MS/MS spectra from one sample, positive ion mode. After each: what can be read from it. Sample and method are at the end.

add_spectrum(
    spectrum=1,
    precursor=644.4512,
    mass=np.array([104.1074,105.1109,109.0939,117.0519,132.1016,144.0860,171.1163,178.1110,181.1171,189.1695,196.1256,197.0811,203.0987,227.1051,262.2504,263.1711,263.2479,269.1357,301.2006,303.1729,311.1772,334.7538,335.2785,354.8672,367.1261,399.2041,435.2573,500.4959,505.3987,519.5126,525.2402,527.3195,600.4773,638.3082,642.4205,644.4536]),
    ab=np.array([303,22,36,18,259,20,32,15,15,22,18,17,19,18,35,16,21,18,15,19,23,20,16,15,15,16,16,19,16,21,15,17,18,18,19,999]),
    annotation=["C5H14NO+","","","","C6H14NO2+","","C13H15+","","","","","C10H13O4+","","C15H15O2+","","","","","C16H29O5+","C22H23O+","C24H23+","","C18H39O5+","","","","","","","","","","","","","precursor"]
)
Ion C38H62NO7+, likely [M+H]+ of C38H61NO7; structure open. Retention 429 s.
Structure candidates for C38H61NO7 [M+H]+, most likely first: CCC=CCC=CCC=CCC=CCC=CCC=CCC=CCCCCCC(=O)OCC(O)COC(OCC[N+](C)(C)C)C(=O)[O-], p=20% | other, p=80%

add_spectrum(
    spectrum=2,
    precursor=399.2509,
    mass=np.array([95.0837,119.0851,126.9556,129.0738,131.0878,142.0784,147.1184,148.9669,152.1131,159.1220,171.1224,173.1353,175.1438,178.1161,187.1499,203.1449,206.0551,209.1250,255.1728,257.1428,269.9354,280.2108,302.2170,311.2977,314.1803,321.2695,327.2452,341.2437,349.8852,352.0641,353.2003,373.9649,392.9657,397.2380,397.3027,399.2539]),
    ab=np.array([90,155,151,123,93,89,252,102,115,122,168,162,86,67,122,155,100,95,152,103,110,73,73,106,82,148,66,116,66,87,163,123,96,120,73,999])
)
Ion formula probably C23H36NaO4+. A better scan would help confirm this. Retention 430 s.

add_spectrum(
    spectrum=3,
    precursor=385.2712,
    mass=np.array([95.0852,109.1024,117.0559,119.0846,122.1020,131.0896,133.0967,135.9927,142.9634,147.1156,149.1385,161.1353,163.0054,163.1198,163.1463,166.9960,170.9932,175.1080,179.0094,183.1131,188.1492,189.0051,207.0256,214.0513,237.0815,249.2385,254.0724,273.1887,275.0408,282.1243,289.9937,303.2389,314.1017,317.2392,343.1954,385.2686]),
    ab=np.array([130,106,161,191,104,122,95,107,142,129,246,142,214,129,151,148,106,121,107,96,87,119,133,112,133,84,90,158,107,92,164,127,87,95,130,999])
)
Ion formula probably C23H38NaO3+. The call may need more than this one scan. Much of the strong signal is not assigned to this ion. Retention 438 s.

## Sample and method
Organism or sample type: Oculina patagonica
Mass spectrometer: maXis
Material: coral tissue
Method: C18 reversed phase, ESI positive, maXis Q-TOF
Setting: 28 °C
Treatment: uninfected control
Title: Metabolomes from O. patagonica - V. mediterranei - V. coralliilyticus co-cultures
Keywords: Coral, vibrio, Coral bleaching
